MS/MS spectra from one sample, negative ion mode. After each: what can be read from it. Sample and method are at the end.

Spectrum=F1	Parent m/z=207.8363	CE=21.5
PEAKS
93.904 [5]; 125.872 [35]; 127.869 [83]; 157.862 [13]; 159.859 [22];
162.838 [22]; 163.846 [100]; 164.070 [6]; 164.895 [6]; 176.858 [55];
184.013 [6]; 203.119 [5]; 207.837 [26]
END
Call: Reads as inorganic or metal-containing ion. The spectrum may be mixed. Elutes at 34.7 min.

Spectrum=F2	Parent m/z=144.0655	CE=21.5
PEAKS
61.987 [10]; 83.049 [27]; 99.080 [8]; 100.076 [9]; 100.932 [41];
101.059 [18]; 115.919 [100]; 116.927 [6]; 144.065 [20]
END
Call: Reads as inorganic or metal-containing ion. Elutes at 34.7 min.

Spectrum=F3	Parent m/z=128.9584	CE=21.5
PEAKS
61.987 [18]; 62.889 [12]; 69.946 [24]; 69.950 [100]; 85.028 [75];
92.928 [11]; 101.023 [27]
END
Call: Reads as inorganic or metal-containing ion. A better scan would help confirm this. The spectrum may be mixed. Elutes at 34.7 min.

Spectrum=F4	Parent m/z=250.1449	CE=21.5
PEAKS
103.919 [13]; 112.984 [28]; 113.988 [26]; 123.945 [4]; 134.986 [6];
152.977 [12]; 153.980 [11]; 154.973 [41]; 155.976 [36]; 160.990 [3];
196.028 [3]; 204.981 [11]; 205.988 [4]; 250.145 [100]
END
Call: Reads as inorganic or metal-containing ion. The spectrum may be mixed. Elutes at 34.7 min.

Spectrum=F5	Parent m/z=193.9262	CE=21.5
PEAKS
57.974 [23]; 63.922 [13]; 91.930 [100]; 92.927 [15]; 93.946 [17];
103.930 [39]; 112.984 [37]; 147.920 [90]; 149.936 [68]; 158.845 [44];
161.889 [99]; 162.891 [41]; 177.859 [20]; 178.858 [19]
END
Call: Reads as inorganic or metal-containing ion. The spectrum may be mixed. Elutes at 34.7 min.

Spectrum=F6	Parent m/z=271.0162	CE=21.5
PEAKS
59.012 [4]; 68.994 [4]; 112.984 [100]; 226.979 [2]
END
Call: Reads as inorganic or metal-containing ion. A better scan would help confirm this. Elutes at 34.7 min.

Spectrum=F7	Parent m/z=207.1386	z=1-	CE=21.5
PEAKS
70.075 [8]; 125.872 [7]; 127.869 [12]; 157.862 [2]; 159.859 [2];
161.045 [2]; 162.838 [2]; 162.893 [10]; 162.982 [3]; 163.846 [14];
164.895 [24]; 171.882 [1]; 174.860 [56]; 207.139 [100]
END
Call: Ion formula C13H19O2-; adduct and structure open. Possibly formed in the source. The spectrum may be mixed. Elutes at 34.7 min.

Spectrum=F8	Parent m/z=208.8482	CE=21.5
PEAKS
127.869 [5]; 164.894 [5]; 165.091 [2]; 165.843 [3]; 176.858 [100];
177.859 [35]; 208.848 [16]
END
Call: Reads as inorganic or metal-containing ion. Elutes at 34.7 min.

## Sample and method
Source: Solanum lycopersicum
Acquired on: Thermo Q Exactive Plus Orbitrap
This injection: material: roots; extract: isopropanol/chloroform/methanol lipid extraction; method: C30 reversed phase, negative mode; strain: Moneymaker; treatment: control (no waterlogging); chromatography: Reversed phase; Thermo Accucore C30 (150 x 2.1mm,2.6um)
Title: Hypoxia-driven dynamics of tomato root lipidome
